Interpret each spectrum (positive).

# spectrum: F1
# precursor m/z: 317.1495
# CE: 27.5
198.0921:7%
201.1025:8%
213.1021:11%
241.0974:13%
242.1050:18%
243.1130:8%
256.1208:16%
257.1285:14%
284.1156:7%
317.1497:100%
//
Best ion formula, uncertain: C17H21N2O4+. Confidence 0.85.
Fragment ions: m/z 317.1497 C17H21N2O4+ (precursor) | m/z 284.1156 C16H16N2O3+• | m/z 257.1285 C15H17N2O2+ (C2H4O2 lost) | m/z 256.1208 C15H16N2O2+• | m/z 243.1130 C14H15N2O2+ (C3H6O2 lost) | m/z 242.1050 C14H14N2O2+• | m/z 241.0974 C14H13N2O2+ (C3H8O2 lost) | m/z 213.1021 C13H13N2O+ (C4H8O3 lost) | m/z 201.1025 C12H13N2O+ (C5H8O3 lost) | m/z 198.0921 C13H12NO+ (C4H9NO3 lost)

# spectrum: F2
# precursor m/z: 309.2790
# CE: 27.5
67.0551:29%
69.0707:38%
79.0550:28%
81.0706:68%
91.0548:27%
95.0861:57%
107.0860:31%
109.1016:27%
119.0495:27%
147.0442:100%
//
Ion formula C20H37O2+; adduct and structure open. Confidence 1.00.
Fragment ions: m/z 109.1016 C8H13+ | m/z 107.0860 C8H11+ | m/z 95.0861 C7H11+ | m/z 91.0548 C7H7+ | m/z 81.0706 C6H9+ | m/z 79.0550 C6H7+ | m/z 69.0707 C5H9+ | m/z 67.0551 C5H7+

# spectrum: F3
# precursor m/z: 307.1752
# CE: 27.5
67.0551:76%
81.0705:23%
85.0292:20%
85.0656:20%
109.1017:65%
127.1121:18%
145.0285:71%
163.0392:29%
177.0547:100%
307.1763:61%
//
Ion C14H27O7+, likely [M+H]+ of C14H26O7; structure open. Confidence 0.75.
Fragment ions: m/z 307.1763 C14H27O7+ (precursor) | m/z 163.0392 C9H7O3+ (C5H20O4 lost) | m/z 145.0285 C9H5O2+ (C5H22O5 lost) | m/z 127.1121 C8H15O+ (C6H12O6 lost) | m/z 109.1017 C8H13+ (C6H14O7 lost) | m/z 85.0656 C5H9O+ | m/z 85.0292 C4H5O2+ | m/z 81.0705 C6H9+ | m/z 67.0551 C5H7+

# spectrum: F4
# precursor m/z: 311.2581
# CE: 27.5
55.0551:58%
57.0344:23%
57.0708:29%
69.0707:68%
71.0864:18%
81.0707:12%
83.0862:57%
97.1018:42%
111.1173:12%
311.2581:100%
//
A weak lead: MG 16:1, C19H36O4, [M+H-H2O]+. Confidence 0.52.
Fragment ions: m/z 311.2581 C19H35O3+ (precursor) | m/z 111.1173 C8H15+ | m/z 97.1018 C7H13+ | m/z 83.0862 C6H11+ | m/z 81.0707 C6H9+ | m/z 71.0864 C5H11+ | m/z 69.0707 C5H9+ | m/z 57.0708 C4H9+ | m/z 57.0344 C3H5O+ | m/z 55.0551 C4H7+

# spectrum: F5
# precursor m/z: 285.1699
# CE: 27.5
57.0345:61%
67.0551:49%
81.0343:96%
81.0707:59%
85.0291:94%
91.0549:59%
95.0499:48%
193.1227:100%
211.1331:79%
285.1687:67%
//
Ion C15H25O5+, likely [M+H]+ of C15H24O5; structure open. Likely class: Fatty Acyls. Confidence 0.73.
Structure candidates for C15H24O5 [M+H]+, most likely first: O=C(CCCCCCCc1ccco1)OCC(O)CO (in silico) (0.11) | CCC=CCC1C(=O)CCC1CC(=O)OCC(O)CO (0.10) | none of these (0.79)
Fragment ions: m/z 285.1687 C15H25O5+ (precursor) | m/z 211.1331 C12H19O3+ (C3H6O2 lost) | m/z 193.1227 C12H17O2+ (C3H8O3 lost) | m/z 95.0499 C6H7O+ (C9H18O4 lost) | m/z 91.0549 C7H7+ (C8H18O5 lost) | m/z 85.0291 C4H5O2+ | m/z 81.0707 C6H9+ | m/z 81.0343 C5H5O+ | m/z 67.0551 C5H7+ | m/z 57.0345 C3H5O+

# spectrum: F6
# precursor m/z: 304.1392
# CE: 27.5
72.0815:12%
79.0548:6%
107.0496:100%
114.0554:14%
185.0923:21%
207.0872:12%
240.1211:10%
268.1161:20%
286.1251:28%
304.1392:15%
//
[M+NH4]+ of C13H18O7; probably Salicin, OCc1ccccc1OC1OC(CO)C(O)C(O)C1O or a near isomer. Confidence 0.78.
Structure candidates for C13H18O7 [M+NH4]+, most likely first: Salicin, OCc1ccccc1OC1OC(CO)C(O)C(O)C1O (0.78) | none of these (0.22)
Fragment ions: m/z 304.1392 C13H22NO7+ (precursor) | m/z 207.0872 C8H15O6+ (C5H7NO lost) | m/z 107.0496 C7H7O+ (C6H15NO6 lost) | m/z 79.0548 C6H7+

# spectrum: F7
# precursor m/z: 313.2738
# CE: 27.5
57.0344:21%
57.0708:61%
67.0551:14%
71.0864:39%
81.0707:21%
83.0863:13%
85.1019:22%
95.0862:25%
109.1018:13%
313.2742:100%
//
Likely the lipid MG 16:0 (C19H38O4, [M+H-H2O]+). Confidence 0.83.
Fragment ions: m/z 313.2742 C19H37O3+ (precursor) | m/z 109.1018 C8H13+ | m/z 95.0862 C7H11+ | m/z 85.1019 C6H13+ | m/z 83.0863 C6H11+ | m/z 81.0707 C6H9+ | m/z 71.0864 C5H11+ | m/z 67.0551 C5H7+ | m/z 57.0708 C4H9+ | m/z 57.0344 C3H5O+

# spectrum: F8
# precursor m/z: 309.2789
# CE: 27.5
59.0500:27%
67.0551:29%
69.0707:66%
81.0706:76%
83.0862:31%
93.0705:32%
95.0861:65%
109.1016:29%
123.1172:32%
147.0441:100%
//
Ion formula C20H37O2+; adduct and structure open. Confidence 1.00.
Fragment ions: m/z 123.1172 C9H15+ (C11H22O2 lost) | m/z 109.1016 C8H13+ | m/z 95.0861 C7H11+ | m/z 93.0705 C7H9+ | m/z 83.0862 C6H11+ | m/z 81.0706 C6H9+ | m/z 69.0707 C5H9+ | m/z 67.0551 C5H7+ | m/z 59.0500 C3H7O+

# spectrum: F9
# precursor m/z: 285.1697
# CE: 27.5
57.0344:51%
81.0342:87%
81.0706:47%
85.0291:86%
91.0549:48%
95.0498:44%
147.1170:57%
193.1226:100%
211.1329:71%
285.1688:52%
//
Ion C15H25O5+, likely [M+H]+ of C15H24O5; structure open. Likely class: Fatty Acyls. Confidence 0.73.
Structure candidates for C15H24O5 [M+H]+, most likely first: O=C(CCCCCCCc1ccco1)OCC(O)CO (in silico) (0.11) | CCC=CCC1C(=O)CCC1CC(=O)OCC(O)CO (0.10) | none of these (0.79)
Fragment ions: m/z 285.1688 C15H25O5+ (precursor) | m/z 211.1329 C12H19O3+ (C3H6O2 lost) | m/z 193.1226 C12H17O2+ (C3H8O3 lost) | m/z 147.1170 C11H15+ (C4H10O5 lost) | m/z 95.0498 C6H7O+ (C9H18O4 lost) | m/z 91.0549 C7H7+ (C8H18O5 lost) | m/z 85.0291 C4H5O2+ | m/z 81.0706 C6H9+ | m/z 81.0342 C5H5O+ | m/z 57.0344 C3H5O+

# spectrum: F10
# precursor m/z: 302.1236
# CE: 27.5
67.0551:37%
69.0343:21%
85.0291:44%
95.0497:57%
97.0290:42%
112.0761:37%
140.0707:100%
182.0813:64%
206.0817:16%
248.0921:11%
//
Ion C13H20NO7+, likely [M+H]+ of C13H19NO7; structure open. Confidence 0.86.
Structure candidates for C13H19NO7 [M+H]+, most likely first: CCC1=C(C)C(=O)N(C2OC(CO)C(O)C(O)C2O)C1=O (0.39) | none of these (0.61)
Fragment ions: m/z 248.0921 C13H14NO4+ (3 H2O lost) | m/z 206.0817 C11H12NO3+ (C2H8O4 lost) | m/z 182.0813 C9H12NO3+ (C4H8O4 lost) | m/z 140.0707 C7H10NO2+ (C6H10O5 lost) | m/z 112.0761 C6H10NO+ (C7H10O6 lost) | m/z 97.0290 C5H5O2+ | m/z 95.0497 C6H7O+ | m/z 85.0291 C4H5O2+ | m/z 69.0343 C4H5O+ | m/z 67.0551 C5H7+

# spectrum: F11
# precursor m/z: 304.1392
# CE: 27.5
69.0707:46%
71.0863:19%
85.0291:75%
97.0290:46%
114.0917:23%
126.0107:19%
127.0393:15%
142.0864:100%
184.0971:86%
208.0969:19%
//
Ion C13H22NO7+, likely [M+H]+ of C13H21NO7; structure open. Confidence 0.81.
Fragment ions: m/z 208.0969 C11H14NO3+ (C2H8O4 lost) | m/z 184.0971 C9H14NO3+ (C4H8O4 lost) | m/z 142.0864 C7H12NO2+ (C6H10O5 lost) | m/z 127.0393 C6H7O3+ (C7H15NO4 lost) | m/z 114.0917 C6H12NO+ (C7H10O6 lost) | m/z 97.0290 C5H5O2+ | m/z 85.0291 C4H5O2+ | m/z 71.0863 C5H11+ | m/z 69.0707 C5H9+

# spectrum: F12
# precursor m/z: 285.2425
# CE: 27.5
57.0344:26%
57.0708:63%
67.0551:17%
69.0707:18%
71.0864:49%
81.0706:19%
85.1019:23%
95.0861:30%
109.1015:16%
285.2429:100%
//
A weak lead: MG 14:0, C17H34O4, [M+H-H2O]+. Confidence 0.66.
Fragment ions: m/z 285.2429 C17H33O3+ (precursor) | m/z 109.1015 C8H13+ (C9H20O3 lost) | m/z 95.0861 C7H11+ (C10H22O3 lost) | m/z 85.1019 C6H13+ | m/z 81.0706 C6H9+ | m/z 71.0864 C5H11+ | m/z 69.0707 C5H9+ | m/z 67.0551 C5H7+ | m/z 57.0708 C4H9+ | m/z 57.0344 C3H5O+

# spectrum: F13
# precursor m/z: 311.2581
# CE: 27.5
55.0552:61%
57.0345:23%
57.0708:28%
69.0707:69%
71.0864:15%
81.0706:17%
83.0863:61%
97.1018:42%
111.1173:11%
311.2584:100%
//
A weak lead: MG 16:1, C19H36O4, [M+H-H2O]+. Confidence 0.52.
Fragment ions: m/z 311.2584 C19H35O3+ (precursor) | m/z 111.1173 C8H15+ | m/z 97.1018 C7H13+ | m/z 83.0863 C6H11+ | m/z 81.0706 C6H9+ | m/z 71.0864 C5H11+ | m/z 69.0707 C5H9+ | m/z 57.0708 C4H9+ | m/z 57.0345 C3H5O+ | m/z 55.0552 C4H7+

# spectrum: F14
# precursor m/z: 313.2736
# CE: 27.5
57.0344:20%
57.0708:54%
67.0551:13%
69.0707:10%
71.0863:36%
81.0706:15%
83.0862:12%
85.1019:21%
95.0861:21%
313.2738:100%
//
Likely the lipid MG 16:0 (C19H38O4, [M+H-H2O]+). Confidence 0.84.
Fragment ions: m/z 313.2738 C19H37O3+ (precursor) | m/z 95.0861 C7H11+ | m/z 85.1019 C6H13+ | m/z 83.0862 C6H11+ | m/z 81.0706 C6H9+ | m/z 71.0863 C5H11+ | m/z 69.0707 C5H9+ | m/z 67.0551 C5H7+ | m/z 57.0708 C4H9+ | m/z 57.0344 C3H5O+

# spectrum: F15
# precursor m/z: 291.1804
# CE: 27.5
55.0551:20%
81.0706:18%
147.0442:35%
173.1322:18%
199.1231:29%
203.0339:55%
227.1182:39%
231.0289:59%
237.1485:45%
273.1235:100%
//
Best ion formula, uncertain: C14H27O6+.

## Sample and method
Organism listed for the study: Perilla frutescens
Instrument: Q Exactive
Data set: Reference metabolome of Perilla frutescens, several tissues, redundant spectra removed
